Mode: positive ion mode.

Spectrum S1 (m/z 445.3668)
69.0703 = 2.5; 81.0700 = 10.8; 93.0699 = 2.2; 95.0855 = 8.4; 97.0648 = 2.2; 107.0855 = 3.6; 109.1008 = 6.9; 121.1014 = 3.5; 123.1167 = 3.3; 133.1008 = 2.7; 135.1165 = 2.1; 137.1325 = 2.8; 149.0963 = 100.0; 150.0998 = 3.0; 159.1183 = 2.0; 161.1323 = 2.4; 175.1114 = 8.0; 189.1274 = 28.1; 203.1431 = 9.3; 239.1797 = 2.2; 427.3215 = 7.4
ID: Ion C29H49O3+, likely [M+H]+ of C29H48O3; structure open. Eluted at 334 s.
Candidates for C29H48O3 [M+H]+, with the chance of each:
  Cc1cc(C)c2c(c1C)OC(C)(CCCC(C)CCCC(C)CCCC(C)C(=O)O)CC2 (in silico) (12%)
  none of these (88%)

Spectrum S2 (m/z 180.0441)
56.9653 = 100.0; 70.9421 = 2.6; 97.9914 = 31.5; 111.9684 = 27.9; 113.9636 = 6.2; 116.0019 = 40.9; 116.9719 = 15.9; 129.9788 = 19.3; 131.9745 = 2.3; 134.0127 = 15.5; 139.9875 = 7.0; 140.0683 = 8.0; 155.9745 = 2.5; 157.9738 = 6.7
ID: Reads as calcium adduct ion (CaC6H10N3O+). Eluted at 333 s.

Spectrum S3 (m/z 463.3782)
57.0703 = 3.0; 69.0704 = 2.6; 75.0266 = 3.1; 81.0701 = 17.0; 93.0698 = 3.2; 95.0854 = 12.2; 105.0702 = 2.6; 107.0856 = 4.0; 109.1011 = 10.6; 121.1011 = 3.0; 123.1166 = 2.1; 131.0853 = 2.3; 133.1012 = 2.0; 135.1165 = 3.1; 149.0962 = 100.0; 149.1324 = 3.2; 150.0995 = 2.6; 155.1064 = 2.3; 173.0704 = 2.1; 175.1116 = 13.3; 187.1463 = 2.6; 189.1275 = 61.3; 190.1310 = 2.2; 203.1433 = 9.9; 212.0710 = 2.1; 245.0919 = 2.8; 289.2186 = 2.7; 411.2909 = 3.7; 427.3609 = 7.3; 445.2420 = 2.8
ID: Ion C29H51O4+, likely [M+H]+ of C29H50O4; structure open. Eluted at 332 s.

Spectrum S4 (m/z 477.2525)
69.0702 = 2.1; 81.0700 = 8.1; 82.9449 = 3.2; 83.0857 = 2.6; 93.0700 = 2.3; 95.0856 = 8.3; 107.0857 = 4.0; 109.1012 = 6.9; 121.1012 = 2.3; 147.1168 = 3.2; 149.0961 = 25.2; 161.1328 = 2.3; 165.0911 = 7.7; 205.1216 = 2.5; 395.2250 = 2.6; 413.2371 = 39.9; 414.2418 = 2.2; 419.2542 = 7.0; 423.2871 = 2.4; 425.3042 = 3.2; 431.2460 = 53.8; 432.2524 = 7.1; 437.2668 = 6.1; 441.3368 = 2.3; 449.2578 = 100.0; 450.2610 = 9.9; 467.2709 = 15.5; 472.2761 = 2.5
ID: Mass differences fit CO to 449.2578, CH2O2 to 431.2460. Small ions: 149.0961 C10H13O+, 109.1012 C8H13+, 95.0856 C7H11+, 81.0700 C6H9+. Ranked ion formulas (unconfirmed): C32H33N2O2+ 0.71. Top candidate: [M+H]+ of C32H32N2O2. Eluted at 342 s.

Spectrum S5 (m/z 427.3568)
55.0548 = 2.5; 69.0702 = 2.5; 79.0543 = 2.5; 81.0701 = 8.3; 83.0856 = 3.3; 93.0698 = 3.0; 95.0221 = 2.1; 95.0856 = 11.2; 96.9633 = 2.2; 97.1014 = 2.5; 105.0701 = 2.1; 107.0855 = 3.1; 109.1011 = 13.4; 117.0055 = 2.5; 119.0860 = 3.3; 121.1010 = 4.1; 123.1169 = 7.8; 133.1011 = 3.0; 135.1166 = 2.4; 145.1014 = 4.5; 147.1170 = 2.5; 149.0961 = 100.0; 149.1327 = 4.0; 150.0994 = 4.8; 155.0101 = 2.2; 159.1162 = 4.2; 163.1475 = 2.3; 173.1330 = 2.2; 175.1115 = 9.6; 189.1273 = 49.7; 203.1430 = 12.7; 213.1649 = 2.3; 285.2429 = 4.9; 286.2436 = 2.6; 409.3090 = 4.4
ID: Ion C29H47O2+, likely [M+H]+ of C29H46O2; structure open. Eluted at 332 s.
Candidates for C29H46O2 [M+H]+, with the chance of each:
  CC(C)=CCCC(C)=CCCC(C)CCCC1(C)CCc2c(C)c(O)c(C)c(C)c2O1 (14%)
  CC(=CCCC1(C)CCc2c(C)cc(C)c(C)c2O1)CCC=C(C)CCCC(C)CO (in silico) (9%)
  none of these (77%)

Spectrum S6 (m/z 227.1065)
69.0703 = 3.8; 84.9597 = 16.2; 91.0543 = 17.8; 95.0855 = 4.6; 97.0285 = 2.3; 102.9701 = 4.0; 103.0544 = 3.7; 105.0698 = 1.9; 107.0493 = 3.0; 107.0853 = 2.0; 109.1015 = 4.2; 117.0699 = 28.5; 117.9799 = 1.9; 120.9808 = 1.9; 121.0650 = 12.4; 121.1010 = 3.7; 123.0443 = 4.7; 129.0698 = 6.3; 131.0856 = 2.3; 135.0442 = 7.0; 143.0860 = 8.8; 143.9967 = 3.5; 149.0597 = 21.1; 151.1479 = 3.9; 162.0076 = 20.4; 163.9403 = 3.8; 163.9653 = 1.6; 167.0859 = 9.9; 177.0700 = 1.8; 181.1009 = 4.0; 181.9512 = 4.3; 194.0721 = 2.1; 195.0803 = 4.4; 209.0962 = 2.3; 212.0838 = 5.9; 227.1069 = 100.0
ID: Mass differences fit CH4O to 195.0803, CH2O2 to 181.1009, C2H4O2 to 167.0859, C6H6 to 149.0597. [M+H]+ of C15H14O2; a weak lead is Pinosylvin methyl ether, COc1cc(O)cc(C=Cc2ccccc2)c1 or something close to it. Eluted at 328 s.
Candidates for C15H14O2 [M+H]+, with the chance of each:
  Pinosylvin methyl ether, COc1cc(O)cc(C=Cc2ccccc2)c1 (32%)
  none of these (68%)

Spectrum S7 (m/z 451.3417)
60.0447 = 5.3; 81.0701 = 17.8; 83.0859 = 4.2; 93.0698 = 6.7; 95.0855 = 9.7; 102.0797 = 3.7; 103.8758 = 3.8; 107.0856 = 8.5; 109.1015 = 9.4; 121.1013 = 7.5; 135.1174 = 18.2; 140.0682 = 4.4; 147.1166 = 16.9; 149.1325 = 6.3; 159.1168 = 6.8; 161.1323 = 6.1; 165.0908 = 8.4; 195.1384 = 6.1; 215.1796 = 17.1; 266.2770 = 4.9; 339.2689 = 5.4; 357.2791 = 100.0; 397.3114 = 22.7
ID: Mass differences fit 3 H2O to 397.3114. [M+H]+ of C27H46O5; a weak lead is CC(CCC(=O)OCCCO)C1CCC2C3CCC4CC(O)CCC4(C)C3CC(O)C12C or something close to it. Likely class: Steroids and steroid derivatives. Eluted at 340 s.
Candidates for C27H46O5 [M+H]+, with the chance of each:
  CC(CCC(=O)OCCCO)C1CCC2C3CCC4CC(O)CCC4(C)C3CC(O)C12C (11%)
  none of these (89%)

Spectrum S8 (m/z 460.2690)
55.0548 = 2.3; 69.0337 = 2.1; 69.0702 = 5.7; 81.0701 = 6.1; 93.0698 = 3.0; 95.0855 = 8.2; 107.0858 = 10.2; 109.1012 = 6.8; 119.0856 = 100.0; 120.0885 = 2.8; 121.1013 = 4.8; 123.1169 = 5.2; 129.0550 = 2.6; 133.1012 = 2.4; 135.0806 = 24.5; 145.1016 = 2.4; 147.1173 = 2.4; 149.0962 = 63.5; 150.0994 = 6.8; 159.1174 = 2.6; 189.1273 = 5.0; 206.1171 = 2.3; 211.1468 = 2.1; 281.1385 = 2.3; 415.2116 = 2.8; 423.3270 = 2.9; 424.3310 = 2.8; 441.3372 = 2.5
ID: Ion C26H38NO6+, likely [M+NH4]+ of C26H34O6; structure open. Eluted at 330 s.

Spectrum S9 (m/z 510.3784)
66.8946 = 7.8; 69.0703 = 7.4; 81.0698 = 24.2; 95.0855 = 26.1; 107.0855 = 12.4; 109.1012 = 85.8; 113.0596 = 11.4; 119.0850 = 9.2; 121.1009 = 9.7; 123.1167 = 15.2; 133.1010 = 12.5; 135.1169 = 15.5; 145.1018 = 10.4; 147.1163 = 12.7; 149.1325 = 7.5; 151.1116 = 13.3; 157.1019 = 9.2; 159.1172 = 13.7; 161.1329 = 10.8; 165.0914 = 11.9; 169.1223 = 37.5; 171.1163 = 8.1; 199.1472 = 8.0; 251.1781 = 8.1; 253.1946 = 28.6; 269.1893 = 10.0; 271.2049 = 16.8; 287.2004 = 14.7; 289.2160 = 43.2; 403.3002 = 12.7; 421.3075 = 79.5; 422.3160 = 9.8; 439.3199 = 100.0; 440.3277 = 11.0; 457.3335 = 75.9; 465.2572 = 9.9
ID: Ion C29H52NO6+, likely [M+NH4]+ of C29H48O6; structure open. Eluted at 327 s.

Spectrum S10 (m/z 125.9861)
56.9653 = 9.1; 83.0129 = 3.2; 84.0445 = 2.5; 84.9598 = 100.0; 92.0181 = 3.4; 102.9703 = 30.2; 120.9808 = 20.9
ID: Reads as calcium adduct ion (CaC3H4NO2+). Eluted at 327 s.

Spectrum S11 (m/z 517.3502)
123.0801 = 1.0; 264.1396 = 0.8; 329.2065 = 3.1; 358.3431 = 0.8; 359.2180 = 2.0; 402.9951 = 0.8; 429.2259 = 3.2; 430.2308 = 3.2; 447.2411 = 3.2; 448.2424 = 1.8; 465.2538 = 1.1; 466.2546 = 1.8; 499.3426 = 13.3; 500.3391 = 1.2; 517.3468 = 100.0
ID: Tentative composition C29H50NaO6+. A better scan would help confirm this. Eluted at 333 s.

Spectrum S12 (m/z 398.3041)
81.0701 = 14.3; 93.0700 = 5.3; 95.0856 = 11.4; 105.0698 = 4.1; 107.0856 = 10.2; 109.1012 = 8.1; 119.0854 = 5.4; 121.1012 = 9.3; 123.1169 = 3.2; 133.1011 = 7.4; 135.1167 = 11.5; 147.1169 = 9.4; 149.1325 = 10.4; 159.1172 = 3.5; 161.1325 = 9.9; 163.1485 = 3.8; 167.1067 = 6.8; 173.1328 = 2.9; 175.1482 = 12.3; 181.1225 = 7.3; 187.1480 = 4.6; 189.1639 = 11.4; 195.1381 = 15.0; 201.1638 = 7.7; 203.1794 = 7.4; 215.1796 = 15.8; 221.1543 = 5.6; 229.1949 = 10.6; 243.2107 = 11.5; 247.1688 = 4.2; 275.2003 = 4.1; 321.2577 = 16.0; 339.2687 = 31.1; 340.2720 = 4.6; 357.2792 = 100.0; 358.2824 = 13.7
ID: Tentative composition C26H40NO2+. Eluted at 342 s.
Candidates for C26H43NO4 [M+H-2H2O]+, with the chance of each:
  CC(=O)NC1CC2CC(O)CCC2(C)C2CCC3(C)C(C(C)CCC(=O)O)CCC3C12 (10%)
  CC(=O)NC1CCC2(C)C(C1)CC(O)C1C2CCC2(C)C(C(C)CCC(=O)O)CCC12 (in silico) (7%)
  none of these (83%)

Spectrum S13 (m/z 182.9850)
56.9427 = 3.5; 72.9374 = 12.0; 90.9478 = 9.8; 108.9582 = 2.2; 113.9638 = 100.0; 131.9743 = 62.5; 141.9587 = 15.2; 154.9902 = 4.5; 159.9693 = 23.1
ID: Reads as inorganic or metal-containing ion. Eluted at 341 s.

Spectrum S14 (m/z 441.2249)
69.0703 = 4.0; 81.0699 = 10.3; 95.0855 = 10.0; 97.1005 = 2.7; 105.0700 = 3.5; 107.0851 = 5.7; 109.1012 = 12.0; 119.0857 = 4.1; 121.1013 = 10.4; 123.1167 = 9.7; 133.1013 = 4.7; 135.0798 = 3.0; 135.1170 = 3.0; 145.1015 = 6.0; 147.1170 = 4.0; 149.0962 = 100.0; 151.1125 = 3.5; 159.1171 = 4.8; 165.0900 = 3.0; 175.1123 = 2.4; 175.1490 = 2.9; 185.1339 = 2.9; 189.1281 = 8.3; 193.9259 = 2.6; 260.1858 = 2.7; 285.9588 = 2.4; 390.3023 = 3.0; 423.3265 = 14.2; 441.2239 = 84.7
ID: Ion C24H34NaO6+, likely [M+Na]+ of C24H34O6; structure open. Eluted at 327 s.

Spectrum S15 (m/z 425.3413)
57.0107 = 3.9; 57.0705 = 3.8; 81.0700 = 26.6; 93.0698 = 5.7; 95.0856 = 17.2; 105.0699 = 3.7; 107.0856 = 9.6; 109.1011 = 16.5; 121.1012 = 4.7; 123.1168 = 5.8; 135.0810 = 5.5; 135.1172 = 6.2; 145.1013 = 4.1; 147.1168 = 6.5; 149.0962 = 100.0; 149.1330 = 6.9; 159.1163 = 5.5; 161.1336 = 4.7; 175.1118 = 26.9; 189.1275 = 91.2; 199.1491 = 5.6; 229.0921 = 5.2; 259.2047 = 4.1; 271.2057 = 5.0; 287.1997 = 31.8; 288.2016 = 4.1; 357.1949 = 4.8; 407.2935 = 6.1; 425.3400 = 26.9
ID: Tentatively alpha-Tocotrienol, CC(C)=CCCC(C)=CCCC(C)=CCCC1(C)CCc2c(C)c(O)c(C)c(C)c2O1 (C29H44O2, [M+H]+). Eluted at 340 s.
Candidates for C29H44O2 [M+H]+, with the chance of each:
  alpha-Tocotrienol, CC(C)=CCCC(C)=CCCC(C)=CCCC1(C)CCc2c(C)c(O)c(C)c(C)c2O1 (62%)
  none of these (38%)

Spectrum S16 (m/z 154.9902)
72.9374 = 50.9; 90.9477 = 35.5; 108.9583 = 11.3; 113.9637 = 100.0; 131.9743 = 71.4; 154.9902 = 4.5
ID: Reads as inorganic or metal-containing ion. Eluted at 331 s.

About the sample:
Species: Rattus norvegicus
MS platform: maXis
Method: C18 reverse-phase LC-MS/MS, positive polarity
Material: feces
Dataset: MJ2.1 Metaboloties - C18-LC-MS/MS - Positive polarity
